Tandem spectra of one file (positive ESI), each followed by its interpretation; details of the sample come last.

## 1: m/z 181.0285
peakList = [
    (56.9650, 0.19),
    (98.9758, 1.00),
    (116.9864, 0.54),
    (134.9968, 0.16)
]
Likely inorganic or metal-containing ion. (p = 0.80). It comes off at 459 s. Collision energy 35.

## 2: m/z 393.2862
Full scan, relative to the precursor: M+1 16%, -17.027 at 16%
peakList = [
    (57.0702, 0.07, "C4H9+"),
    (144.9273, 0.04),
    (160.9019, 0.07),
    (173.9479, 0.03),
    (176.8758, 0.09),
    (209.1293, 0.05, "C11H17N2O2+"),
    (269.0562, 0.03),
    (275.1754, 0.04),
    (302.1875, 0.09),
    (366.4386, 0.04),
    (376.2606, 1.00, "C21H34N3O3+ (NH3 lost)")
]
[M+NH4]+ of C21H33N3O3; a weak lead is CC(C)(C)C(=O)Nc1cc(NC(=O)C(C)(C)C)cc(NC(=O)C(C)(C)C)c1 or something close to it. Class: Benzene and substituted derivatives. (p = 0.51). It comes off at 459 s. Collision energy 35.
Possible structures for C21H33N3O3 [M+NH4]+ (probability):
- CC(C)(C)C(=O)Nc1cc(NC(=O)C(C)(C)C)cc(NC(=O)C(C)(C)C)c1 (0.42)
- not listed (0.58)

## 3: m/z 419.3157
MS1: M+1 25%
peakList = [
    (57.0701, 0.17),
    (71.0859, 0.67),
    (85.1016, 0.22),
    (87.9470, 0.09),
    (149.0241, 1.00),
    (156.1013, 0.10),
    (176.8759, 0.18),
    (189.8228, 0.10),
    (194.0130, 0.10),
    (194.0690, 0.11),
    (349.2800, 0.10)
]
Formula candidates: C26H43O4+ 0.65. Assuming C26H43O4+: peaks explained: 149.0241 C8H5O3+, 85.1016 C6H13+, 71.0859 C5H11+, 57.0701 C4H9+. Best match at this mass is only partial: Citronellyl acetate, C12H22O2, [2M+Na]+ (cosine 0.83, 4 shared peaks). It comes off at 460 s. Collision energy 35.

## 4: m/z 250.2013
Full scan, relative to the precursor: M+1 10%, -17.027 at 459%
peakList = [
    (57.0339, 1.00, "C3H5O+"),
    (59.0495, 0.46, "C3H7O+"),
    (81.0702, 0.07, "C6H9+"),
    (94.9300, 0.07),
    (112.8960, 0.08),
    (140.1775, 0.06),
    (144.9277, 0.11),
    (157.1228, 0.12, "C9H17O2+ (C3H11NO2 lost)"),
    (164.0434, 0.06),
    (176.8762, 0.09),
    (187.2089, 0.06)
]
Best ion formula, uncertain: C12H28NO4+. (p = 0.67). It comes off at 463 s. Collision energy 35.
Possible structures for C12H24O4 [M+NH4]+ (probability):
- C=CCOCC(C)OCC(C)OCC(C)O (0.31)
- 2-[2-(2-prop-2-enoxypropoxy)propoxy]propan-1-ol, C=CCOC(C)COC(C)COC(C)CO (0.05)
- not listed (0.64)

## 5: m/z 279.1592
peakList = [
    (57.0453, 0.03),
    (57.0703, 0.31, "C4H9+"),
    (58.0735, 0.03),
    (59.0495, 0.49, "C3H7O+"),
    (60.0528, 0.04),
    (71.0858, 0.12, "C5H11+"),
    (72.0892, 0.04),
    (83.8730, 0.03),
    (83.9274, 0.03),
    (85.1015, 0.08, "C6H13+"),
    (103.0759, 0.27, "C5H11O2+"),
    (104.0792, 0.08),
    (117.0957, 0.03),
    (121.0864, 0.05, "C5H13O3+"),
    (134.0999, 0.03),
    (149.0239, 1.00, "C8H5O3+"),
    (160.9018, 0.04),
    (168.8326, 0.03),
    (201.0470, 0.09),
    (219.0576, 0.20)
]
Likely formula C16H22O4 ([M+H]+, ion C16H23O4+). Class: Benzene and substituted derivatives. (p = 0.82) The spectrum may be mixed. It comes off at 461 s. Collision energy 35.
Possible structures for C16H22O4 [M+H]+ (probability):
- Octyl hydrogen phthalate, CCCCCCCCOC(=O)c1ccccc1C(=O)O (0.19)
- Diisobutyl phthalate, CC(C)COC(=O)c1ccccc1C(=O)OCC(C)C (0.07)
- Dibutyl phthalate, CCCCOC(=O)c1ccccc1C(=O)OCCCC (0.05)
- not listed (0.69)

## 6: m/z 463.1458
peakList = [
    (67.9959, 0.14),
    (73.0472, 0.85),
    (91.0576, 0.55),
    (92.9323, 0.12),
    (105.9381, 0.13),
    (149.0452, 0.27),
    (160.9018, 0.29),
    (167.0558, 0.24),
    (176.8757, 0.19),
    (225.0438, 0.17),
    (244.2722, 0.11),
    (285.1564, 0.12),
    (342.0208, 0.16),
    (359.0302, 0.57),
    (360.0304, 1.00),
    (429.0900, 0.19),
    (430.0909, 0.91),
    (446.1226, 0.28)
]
Likely siloxane background ion. (p = 0.95). It comes off at 461 s. Collision energy 35.

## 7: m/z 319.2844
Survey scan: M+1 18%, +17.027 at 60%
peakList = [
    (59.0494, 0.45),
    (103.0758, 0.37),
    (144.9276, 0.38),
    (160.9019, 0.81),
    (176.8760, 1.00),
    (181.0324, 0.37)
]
Best ion formula, uncertain: C18H39O4+. This ion alone may not settle the call. Some main peaks are unassigned, so the spectrum may be mixed. It comes off at 463 s. Collision energy 35.

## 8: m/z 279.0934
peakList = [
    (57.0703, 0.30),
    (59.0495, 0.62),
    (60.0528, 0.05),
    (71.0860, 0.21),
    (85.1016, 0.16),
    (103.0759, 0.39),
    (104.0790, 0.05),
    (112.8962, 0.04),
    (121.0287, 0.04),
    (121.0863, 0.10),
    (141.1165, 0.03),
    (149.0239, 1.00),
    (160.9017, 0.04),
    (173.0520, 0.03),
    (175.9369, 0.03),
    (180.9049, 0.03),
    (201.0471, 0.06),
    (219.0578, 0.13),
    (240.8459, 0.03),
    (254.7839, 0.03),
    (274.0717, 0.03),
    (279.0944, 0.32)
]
Best ion formula, uncertain: C18H16OP+. The spectrum may be mixed. It comes off at 459 s. Collision energy 35.

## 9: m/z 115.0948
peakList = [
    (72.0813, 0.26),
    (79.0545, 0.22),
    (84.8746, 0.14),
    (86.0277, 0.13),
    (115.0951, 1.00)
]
[M+H]+ of C6H11NO; best candidate, uncertain: Caprolactam, OC1=NCCCCC1. What was isolated is the M+1 isotope of that ion. (p = 0.66) The spectrum may be mixed. It comes off at 461 s. Collision energy 35.

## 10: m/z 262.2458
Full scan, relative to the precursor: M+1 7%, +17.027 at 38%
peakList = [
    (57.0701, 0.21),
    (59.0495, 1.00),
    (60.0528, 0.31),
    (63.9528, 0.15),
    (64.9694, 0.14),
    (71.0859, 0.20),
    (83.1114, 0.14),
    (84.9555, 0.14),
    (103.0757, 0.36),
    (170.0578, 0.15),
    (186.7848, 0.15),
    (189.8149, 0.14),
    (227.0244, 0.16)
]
Likely formula C15H32O3 ([M+H]+, ion C15H33O3+). Class: Organooxygen compounds. What was isolated is the M+1 isotope of that ion. (p = 0.90). It comes off at 459 s. Collision energy 35.

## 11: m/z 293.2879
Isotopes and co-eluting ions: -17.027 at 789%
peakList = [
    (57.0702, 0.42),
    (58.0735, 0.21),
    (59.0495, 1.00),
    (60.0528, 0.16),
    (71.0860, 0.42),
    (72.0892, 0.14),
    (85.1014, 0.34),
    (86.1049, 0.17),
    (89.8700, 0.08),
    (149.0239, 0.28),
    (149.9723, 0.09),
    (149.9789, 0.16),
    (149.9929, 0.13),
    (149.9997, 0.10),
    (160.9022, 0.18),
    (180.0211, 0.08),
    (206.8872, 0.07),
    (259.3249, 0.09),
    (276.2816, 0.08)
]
Likely formula C16H34O3 ([M+NH4]+, ion C16H38NO3+). What was isolated is the M+1 isotope of that ion. (p = 0.87). It comes off at 460 s. Collision energy 35.

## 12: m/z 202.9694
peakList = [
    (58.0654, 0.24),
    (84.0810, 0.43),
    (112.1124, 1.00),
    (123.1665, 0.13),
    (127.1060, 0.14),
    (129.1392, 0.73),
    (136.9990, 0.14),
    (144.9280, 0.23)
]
Likely salt cluster ion: C4H6O4Na2K+. This scan alone may not settle the call. (p = 0.93) The spectrum may be mixed. It comes off at 459 s. Collision energy 35.

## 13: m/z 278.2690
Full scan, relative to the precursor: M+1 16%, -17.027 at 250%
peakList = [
    (57.0703, 0.38, "C4H9+"),
    (59.0495, 1.00, "C3H7O+"),
    (71.0860, 0.35, "C5H11+"),
    (85.1016, 0.27, "C6H13+"),
    (103.0759, 0.76, "C5H11O2+"),
    (121.0863, 0.14, "C5H13O3+"),
    (149.0238, 0.07),
    (160.9016, 0.04),
    (185.0073, 0.02),
    (201.0467, 0.04),
    (219.0579, 0.04),
    (256.0191, 0.02)
]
[M+NH4]+ of C15H32O3; a weak lead is 1-[2-(2-methoxyethoxy)ethoxy]decane, CCCCCCCCCCOCCOCCOC or something close to it. Class: Organooxygen compounds. (p = 0.52). It comes off at 462 s. Collision energy 35.
Possible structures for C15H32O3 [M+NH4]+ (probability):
- 1-[2-(2-methoxyethoxy)ethoxy]decane, CCCCCCCCCCOCCOCCOC (0.52)
- 2-(1-decoxypropan-2-yloxy)ethanol, CCCCCCCCCCOCC(C)OCCO (0.04)
- not listed (0.44)

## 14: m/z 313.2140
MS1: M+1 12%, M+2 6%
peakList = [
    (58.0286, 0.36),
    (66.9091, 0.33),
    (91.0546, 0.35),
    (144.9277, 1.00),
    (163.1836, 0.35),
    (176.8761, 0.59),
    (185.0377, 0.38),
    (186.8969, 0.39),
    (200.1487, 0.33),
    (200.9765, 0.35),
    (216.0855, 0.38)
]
The ion is C16H34KO3+. This ion alone may not settle the call. Some main peaks are unassigned, so the spectrum may be mixed. It comes off at 461 s. Collision energy 35.

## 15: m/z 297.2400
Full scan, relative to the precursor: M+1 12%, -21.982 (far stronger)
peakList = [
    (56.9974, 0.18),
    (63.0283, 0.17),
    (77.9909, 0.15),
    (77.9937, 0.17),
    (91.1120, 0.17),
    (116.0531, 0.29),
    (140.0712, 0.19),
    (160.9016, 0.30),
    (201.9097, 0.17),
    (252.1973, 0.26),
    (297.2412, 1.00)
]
The ion is C16H34NaO3+. This ion alone may not settle the call. Some main peaks are unassigned, so the spectrum may be mixed. It comes off at 462 s. Collision energy 35.

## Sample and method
Source: Vibrio cholerae
Mass spectrometer: Thermo Fusion Orbitrap
Material: bacterial cells
Method: hilic pos
Strain: N16961 background
Sample: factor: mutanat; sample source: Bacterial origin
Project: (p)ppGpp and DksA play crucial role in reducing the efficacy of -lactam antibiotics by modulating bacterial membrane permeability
